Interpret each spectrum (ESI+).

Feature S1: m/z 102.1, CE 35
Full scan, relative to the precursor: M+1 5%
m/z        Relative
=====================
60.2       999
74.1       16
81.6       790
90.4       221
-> Tentative composition C5H12NO+. This scan alone may not settle the call. Retention time: 2390 s.

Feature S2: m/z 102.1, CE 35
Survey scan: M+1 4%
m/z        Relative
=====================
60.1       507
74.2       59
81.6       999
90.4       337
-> Tentative composition C5H12NO+. This scan alone may not settle the call. Retention time: 2396 s.

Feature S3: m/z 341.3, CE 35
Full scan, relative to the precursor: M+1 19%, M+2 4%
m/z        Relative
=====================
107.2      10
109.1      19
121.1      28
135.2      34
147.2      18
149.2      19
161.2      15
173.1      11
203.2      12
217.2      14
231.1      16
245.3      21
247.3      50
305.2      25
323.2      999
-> Tentative composition C23H33O2+. This spectrum alone may not be enough to confirm it. Retention time: 2390 s.

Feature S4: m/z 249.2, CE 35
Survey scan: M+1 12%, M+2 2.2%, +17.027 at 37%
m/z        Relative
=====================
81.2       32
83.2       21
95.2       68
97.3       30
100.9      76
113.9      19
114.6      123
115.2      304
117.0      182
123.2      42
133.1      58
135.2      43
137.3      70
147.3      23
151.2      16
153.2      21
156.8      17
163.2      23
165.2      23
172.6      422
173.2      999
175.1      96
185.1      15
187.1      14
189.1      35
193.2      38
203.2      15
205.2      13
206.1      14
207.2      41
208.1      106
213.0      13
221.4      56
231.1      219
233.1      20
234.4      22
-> Tentative composition C13H29O4+. This spectrum alone may not be enough to confirm it. Retention time: 2394 s.

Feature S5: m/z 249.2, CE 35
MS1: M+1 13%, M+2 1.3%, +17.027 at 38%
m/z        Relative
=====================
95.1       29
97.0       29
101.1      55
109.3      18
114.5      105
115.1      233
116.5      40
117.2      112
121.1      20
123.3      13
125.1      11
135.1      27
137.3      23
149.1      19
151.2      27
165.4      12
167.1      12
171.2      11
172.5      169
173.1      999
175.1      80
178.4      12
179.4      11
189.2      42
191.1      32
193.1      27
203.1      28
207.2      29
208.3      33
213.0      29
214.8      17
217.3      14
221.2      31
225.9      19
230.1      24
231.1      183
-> Reads as inorganic or metal-containing ion. This scan alone may not settle the call. (p = 0.78). Retention time: 2375 s.

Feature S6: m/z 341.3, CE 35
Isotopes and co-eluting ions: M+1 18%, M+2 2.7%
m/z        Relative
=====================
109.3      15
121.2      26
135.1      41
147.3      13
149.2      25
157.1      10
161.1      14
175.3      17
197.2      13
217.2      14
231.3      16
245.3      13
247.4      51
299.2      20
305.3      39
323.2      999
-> Tentative composition C23H33O2+. This spectrum alone may not be enough to confirm it. Retention time: 2374 s.

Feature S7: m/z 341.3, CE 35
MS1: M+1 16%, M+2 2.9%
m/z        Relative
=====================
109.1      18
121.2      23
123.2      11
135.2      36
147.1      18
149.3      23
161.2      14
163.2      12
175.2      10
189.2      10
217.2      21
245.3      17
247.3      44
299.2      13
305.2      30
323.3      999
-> Tentative composition C23H33O2+. This spectrum alone may not be enough to confirm it. Retention time: 2396 s.

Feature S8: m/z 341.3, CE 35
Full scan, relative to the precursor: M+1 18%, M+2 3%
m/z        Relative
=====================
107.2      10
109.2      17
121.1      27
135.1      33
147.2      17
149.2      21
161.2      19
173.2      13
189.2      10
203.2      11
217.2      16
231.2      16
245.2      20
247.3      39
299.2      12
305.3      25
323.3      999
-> Tentative composition C23H33O2+. This spectrum alone may not be enough to confirm it. Retention time: 2377 s.

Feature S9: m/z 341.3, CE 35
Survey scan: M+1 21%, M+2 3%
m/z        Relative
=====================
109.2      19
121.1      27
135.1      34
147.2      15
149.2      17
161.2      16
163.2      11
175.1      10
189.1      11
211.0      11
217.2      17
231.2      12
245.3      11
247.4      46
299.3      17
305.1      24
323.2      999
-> Tentative composition C23H33O2+. This spectrum alone may not be enough to confirm it. Retention time: 2379 s.

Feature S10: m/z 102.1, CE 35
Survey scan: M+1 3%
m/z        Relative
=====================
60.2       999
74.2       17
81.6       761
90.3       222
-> Tentative composition C5H12NO+. This scan alone may not settle the call. Retention time: 2382 s.

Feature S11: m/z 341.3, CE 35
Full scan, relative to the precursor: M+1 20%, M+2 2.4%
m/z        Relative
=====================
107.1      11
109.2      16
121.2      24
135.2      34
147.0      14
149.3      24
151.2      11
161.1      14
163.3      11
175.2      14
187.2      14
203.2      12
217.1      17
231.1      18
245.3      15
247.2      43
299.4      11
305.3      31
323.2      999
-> Tentative composition C23H33O2+. This spectrum alone may not be enough to confirm it. Retention time: 2385 s.

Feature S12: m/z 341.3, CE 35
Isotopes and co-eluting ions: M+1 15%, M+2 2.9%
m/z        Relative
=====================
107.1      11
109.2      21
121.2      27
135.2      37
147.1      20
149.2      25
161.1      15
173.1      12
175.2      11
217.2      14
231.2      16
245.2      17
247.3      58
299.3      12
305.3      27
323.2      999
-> Tentative composition C23H33O2+. This spectrum alone may not be enough to confirm it. Retention time: 2383 s.

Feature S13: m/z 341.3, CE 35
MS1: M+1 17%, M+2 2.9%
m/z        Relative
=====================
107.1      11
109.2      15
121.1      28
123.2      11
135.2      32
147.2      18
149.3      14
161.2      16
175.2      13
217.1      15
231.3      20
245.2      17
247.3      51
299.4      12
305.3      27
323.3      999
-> Tentative composition C23H33O2+. This spectrum alone may not be enough to confirm it. Retention time: 2393 s.

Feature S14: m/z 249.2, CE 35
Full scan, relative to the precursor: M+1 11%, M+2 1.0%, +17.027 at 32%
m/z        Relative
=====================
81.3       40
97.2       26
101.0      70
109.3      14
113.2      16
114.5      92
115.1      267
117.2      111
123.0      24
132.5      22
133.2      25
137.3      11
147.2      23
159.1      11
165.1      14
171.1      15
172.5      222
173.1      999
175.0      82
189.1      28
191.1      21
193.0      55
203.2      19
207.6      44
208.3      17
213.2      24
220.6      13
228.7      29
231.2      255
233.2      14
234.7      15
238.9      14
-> Tentative composition C13H29O4+. This spectrum alone may not be enough to confirm it. Retention time: 2386 s.

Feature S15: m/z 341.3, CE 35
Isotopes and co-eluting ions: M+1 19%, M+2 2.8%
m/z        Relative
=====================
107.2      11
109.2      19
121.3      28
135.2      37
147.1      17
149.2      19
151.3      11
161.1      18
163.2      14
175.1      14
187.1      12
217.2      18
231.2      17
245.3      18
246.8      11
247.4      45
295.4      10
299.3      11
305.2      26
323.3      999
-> Tentative composition C23H33O2+. This spectrum alone may not be enough to confirm it. Retention time: 2388 s.

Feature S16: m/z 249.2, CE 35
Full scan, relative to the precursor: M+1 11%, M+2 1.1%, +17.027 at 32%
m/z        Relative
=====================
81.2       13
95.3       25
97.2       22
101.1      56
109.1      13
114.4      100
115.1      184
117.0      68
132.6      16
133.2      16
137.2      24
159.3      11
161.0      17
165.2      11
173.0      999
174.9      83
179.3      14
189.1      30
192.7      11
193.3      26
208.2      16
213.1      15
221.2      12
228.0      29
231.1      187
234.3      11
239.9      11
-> Tentative composition C13H29O4+. This spectrum alone may not be enough to confirm it. Retention time: 2377 s.

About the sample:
Listed for the study as a whole: Physcomitrium patens, blank sample
MS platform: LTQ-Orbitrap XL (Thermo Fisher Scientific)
This injection: strain: Gransden; tissue: gametophore; treatment: control; organism: Physcomitrium patens
Dataset: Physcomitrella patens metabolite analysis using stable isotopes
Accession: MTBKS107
